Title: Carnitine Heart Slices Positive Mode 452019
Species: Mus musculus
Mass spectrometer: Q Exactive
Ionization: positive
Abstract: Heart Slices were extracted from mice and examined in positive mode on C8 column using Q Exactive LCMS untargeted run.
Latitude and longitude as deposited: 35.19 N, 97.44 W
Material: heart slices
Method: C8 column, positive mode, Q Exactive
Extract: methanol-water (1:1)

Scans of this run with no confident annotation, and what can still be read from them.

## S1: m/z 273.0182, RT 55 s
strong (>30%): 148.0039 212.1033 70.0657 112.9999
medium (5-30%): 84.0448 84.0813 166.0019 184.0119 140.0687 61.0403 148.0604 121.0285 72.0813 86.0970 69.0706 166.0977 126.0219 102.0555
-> The ion is C4H14N2NaO6S2+. Another ion of the same compound would help confirm this.

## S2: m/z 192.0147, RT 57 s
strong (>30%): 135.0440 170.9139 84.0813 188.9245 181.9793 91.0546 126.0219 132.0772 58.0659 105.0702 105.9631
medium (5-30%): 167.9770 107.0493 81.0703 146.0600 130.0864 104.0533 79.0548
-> Unknown.

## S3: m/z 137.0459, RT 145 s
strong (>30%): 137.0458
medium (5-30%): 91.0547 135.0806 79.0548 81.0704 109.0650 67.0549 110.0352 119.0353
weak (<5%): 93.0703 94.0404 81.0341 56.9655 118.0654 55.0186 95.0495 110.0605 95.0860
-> The ion is C5H5N4O+. This scan alone may not settle the call.

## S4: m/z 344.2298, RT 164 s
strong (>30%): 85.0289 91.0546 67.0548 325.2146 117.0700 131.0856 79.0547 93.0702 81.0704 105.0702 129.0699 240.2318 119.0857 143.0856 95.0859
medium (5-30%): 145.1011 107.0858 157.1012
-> Fragments with one fitting formula: 145.1011 C11H13+, 143.0856 C11H11+, 131.0856 C10H11+, 129.0699 C10H9+, 119.0857 C9H11+, 117.0700 C9H9+, 107.0858 C8H11+, 105.0702 C8H9+, 95.0859 C7H11+, 93.0702 C7H9+, 91.0546 C7H7+, 85.0289 C4H5O2+, 81.0704 C6H9+, 79.0547 C6H7+, 67.0548 C5H7+. Commonly read as 91.0546 (benzyl or tropylium), though other structures fit.

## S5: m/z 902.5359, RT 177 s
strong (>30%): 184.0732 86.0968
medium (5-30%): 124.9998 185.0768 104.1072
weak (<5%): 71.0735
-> Fragments with one fitting formula: 104.1072 C5H14NO+, 86.0968 C5H12N+.

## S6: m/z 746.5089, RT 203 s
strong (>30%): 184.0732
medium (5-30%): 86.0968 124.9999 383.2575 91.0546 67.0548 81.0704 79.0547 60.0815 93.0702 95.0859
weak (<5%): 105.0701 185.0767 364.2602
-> Ion formula probably C41H74NNaO7P+. Class: Glycerophospholipids. Another ion of the same compound would help confirm this. Confidence 0.88.
Peak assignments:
- m/z 60.0815 C3H10N+
- m/z 67.0548 C5H7+
- m/z 79.0547 C6H7+
- m/z 81.0704 C6H9+
- m/z 86.0968 C5H12N+
- m/z 91.0546 C7H7+
- m/z 93.0702 C7H9+
- m/z 95.0859 C7H11+
- m/z 105.0701 C8H9+

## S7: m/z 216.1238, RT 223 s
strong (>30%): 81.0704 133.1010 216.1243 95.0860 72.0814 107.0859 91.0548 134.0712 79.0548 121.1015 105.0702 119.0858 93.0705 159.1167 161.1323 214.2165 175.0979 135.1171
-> Ion formula probably C11H14N5+. Another ion of the same compound would help confirm this. Confidence 0.86.
Peak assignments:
- m/z 72.0814 C4H10N+
- m/z 79.0548 C6H7+
- m/z 81.0704 C6H9+
- m/z 91.0548 C7H7+
- m/z 93.0705 C7H9+
- m/z 95.0860 C7H11+
- m/z 105.0702 C8H9+
- m/z 107.0859 C8H11+
- m/z 134.0712 C7H8N3+ (C4H6N2 lost)
- m/z 175.0979 C9H11N4+ (C2H3N lost)
- m/z 216.1243 precursor

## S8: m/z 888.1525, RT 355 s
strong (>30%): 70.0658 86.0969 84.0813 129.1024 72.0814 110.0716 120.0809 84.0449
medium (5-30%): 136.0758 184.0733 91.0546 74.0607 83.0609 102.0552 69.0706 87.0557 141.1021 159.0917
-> Fragments with one fitting formula: 159.0917 C10H11N2+, 120.0809 C8H10N+, 110.0716 C5H8N3+, 102.0552 C4H8NO2+, 91.0546 C7H7+, 87.0557 C3H7N2O+, 86.0969 C5H12N+, 84.0813 C5H10N+, 84.0449 C4H6NO+, 83.0609 C4H7N2+, 74.0607 C3H8NO+, 72.0814 C4H10N+, 70.0658 C4H8N+, 69.0706 C5H9+. Commonly read as 120.0809 (phenylalanine immonium), 110.0716 (histidine immonium), 84.0813 (lysine or pipecolate immonium), though other structures fit.

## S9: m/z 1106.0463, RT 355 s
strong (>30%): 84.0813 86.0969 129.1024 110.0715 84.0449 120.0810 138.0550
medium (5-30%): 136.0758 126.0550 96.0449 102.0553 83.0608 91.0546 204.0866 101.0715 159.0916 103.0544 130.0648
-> Fragments with one fitting formula: 159.0916 C10H11N2+, 130.0648 C9H8N+, 120.0810 C8H10N+, 110.0715 C5H8N3+, 103.0544 C8H7+, 102.0553 C4H8NO2+, 101.0715 C4H9N2O+, 96.0449 C5H6NO+, 91.0546 C7H7+, 86.0969 C5H12N+, 84.0813 C5H10N+, 84.0449 C4H6NO+, 83.0608 C4H7N2+. Commonly read as 120.0810 (phenylalanine immonium), 110.0715 (histidine immonium), 84.0813 (lysine or pipecolate immonium), though other structures fit.

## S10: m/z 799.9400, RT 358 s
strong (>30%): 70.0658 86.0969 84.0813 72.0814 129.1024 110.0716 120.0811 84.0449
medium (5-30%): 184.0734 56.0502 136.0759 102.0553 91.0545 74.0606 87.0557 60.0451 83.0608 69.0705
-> Fragments with one fitting formula: 120.0811 C8H10N+, 110.0716 C5H8N3+, 102.0553 C4H8NO2+, 91.0545 C7H7+, 87.0557 C3H7N2O+, 86.0969 C5H12N+, 84.0813 C5H10N+, 84.0449 C4H6NO+, 83.0608 C4H7N2+, 74.0606 C3H8NO+, 72.0814 C4H10N+, 70.0658 C4H8N+, 69.0705 C5H9+, 60.0451 C2H6NO+, 56.0502 C3H6N+. Commonly read as 120.0811 (phenylalanine immonium), 110.0716 (histidine immonium), 84.0813 (lysine or pipecolate immonium), though other structures fit.

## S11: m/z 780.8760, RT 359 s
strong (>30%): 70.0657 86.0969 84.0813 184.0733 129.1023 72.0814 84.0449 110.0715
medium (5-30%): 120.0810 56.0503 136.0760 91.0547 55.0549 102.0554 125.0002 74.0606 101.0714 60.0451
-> Fragments with one fitting formula: 120.0810 C8H10N+, 110.0715 C5H8N3+, 102.0554 C4H8NO2+, 101.0714 C4H9N2O+, 91.0547 C7H7+, 86.0969 C5H12N+, 84.0813 C5H10N+, 84.0449 C4H6NO+, 74.0606 C3H8NO+, 72.0814 C4H10N+, 70.0657 C4H8N+, 60.0451 C2H6NO+, 56.0503 C3H6N+, 55.0549 C4H7+. Commonly read as 120.0810 (phenylalanine immonium), 110.0715 (histidine immonium), 84.0813 (lysine or pipecolate immonium), though other structures fit.

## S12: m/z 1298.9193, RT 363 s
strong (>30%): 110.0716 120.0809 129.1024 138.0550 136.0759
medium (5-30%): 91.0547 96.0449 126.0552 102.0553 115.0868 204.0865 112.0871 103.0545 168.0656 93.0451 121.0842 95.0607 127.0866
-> Fragments with one fitting formula: 120.0809 C8H10N+, 115.0868 C5H11N2O+, 112.0871 C5H10N3+, 110.0716 C5H8N3+, 103.0545 C8H7+, 102.0553 C4H8NO2+, 96.0449 C5H6NO+, 95.0607 C5H7N2+, 93.0451 C5H5N2+, 91.0547 C7H7+. Commonly read as 120.0809 (phenylalanine immonium), 110.0716 (histidine immonium), 91.0547 (benzyl or tropylium), though other structures fit.

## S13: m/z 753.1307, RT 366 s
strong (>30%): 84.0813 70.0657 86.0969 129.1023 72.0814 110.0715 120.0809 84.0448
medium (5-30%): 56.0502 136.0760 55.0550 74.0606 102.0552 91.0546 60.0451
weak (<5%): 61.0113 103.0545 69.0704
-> Fragments with one fitting formula: 120.0809 C8H10N+, 110.0715 C5H8N3+, 102.0552 C4H8NO2+, 91.0546 C7H7+, 86.0969 C5H12N+, 84.0813 C5H10N+, 84.0448 C4H6NO+, 74.0606 C3H8NO+, 72.0814 C4H10N+, 70.0657 C4H8N+, 60.0451 C2H6NO+, 56.0502 C3H6N+, 55.0550 C4H7+. Commonly read as 120.0809 (phenylalanine immonium), 110.0715 (histidine immonium), 84.0813 (lysine or pipecolate immonium), though other structures fit.

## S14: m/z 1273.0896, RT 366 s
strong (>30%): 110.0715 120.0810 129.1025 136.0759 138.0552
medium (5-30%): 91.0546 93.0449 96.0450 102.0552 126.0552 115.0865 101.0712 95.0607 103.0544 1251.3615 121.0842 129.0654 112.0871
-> Fragments with one fitting formula: 129.0654 C5H9N2O2+, 120.0810 C8H10N+, 115.0865 C5H11N2O+, 112.0871 C5H10N3+, 110.0715 C5H8N3+, 103.0544 C8H7+, 102.0552 C4H8NO2+, 101.0712 C4H9N2O+, 96.0450 C5H6NO+, 95.0607 C5H7N2+, 93.0449 C5H5N2+, 91.0546 C7H7+. Commonly read as 120.0810 (phenylalanine immonium), 110.0715 (histidine immonium), 91.0546 (benzyl or tropylium), though other structures fit.

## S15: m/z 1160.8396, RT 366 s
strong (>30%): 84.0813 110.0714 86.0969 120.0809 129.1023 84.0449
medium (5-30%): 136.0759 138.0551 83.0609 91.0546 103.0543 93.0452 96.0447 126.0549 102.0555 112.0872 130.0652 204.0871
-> Fragments with one fitting formula: 130.0652 C9H8N+, 120.0809 C8H10N+, 112.0872 C5H10N3+, 110.0714 C5H8N3+, 103.0543 C8H7+, 102.0555 C4H8NO2+, 96.0447 C5H6NO+, 93.0452 C5H5N2+, 91.0546 C7H7+, 86.0969 C5H12N+, 84.0813 C5H10N+, 84.0449 C4H6NO+, 83.0609 C4H7N2+. Commonly read as 120.0809 (phenylalanine immonium), 110.0714 (histidine immonium), 84.0813 (lysine or pipecolate immonium), though other structures fit.

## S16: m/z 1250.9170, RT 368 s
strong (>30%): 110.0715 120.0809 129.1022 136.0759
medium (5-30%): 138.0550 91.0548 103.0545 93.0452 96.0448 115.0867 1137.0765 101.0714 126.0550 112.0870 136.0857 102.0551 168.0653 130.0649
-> Fragments with one fitting formula: 130.0649 C9H8N+, 120.0809 C8H10N+, 115.0867 C5H11N2O+, 112.0870 C5H10N3+, 110.0715 C5H8N3+, 103.0545 C8H7+, 102.0551 C4H8NO2+, 101.0714 C4H9N2O+, 96.0448 C5H6NO+, 93.0452 C5H5N2+, 91.0548 C7H7+. Commonly read as 120.0809 (phenylalanine immonium), 110.0715 (histidine immonium), 91.0548 (benzyl or tropylium), though other structures fit.

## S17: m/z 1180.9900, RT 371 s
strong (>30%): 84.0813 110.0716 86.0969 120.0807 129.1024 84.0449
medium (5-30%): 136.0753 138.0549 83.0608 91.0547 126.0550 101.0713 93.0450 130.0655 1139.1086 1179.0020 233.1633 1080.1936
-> Fragments with one fitting formula: 130.0655 C9H8N+, 120.0807 C8H10N+, 110.0716 C5H8N3+, 101.0713 C4H9N2O+, 93.0450 C5H5N2+, 91.0547 C7H7+, 86.0969 C5H12N+, 84.0813 C5H10N+, 84.0449 C4H6NO+, 83.0608 C4H7N2+. Commonly read as 120.0807 (phenylalanine immonium), 110.0716 (histidine immonium), 86.0969 (leucine or isoleucine immonium), though other structures fit.

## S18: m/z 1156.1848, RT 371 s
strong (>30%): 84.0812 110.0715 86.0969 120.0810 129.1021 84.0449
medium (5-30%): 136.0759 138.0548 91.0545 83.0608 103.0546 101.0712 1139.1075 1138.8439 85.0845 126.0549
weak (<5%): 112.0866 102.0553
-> Fragments with one fitting formula: 120.0810 C8H10N+, 110.0715 C5H8N3+, 103.0546 C8H7+, 101.0712 C4H9N2O+, 91.0545 C7H7+, 86.0969 C5H12N+, 84.0812 C5H10N+, 84.0449 C4H6NO+, 83.0608 C4H7N2+. Commonly read as 120.0810 (phenylalanine immonium), 110.0715 (histidine immonium), 91.0545 (benzyl or tropylium), though other structures fit.
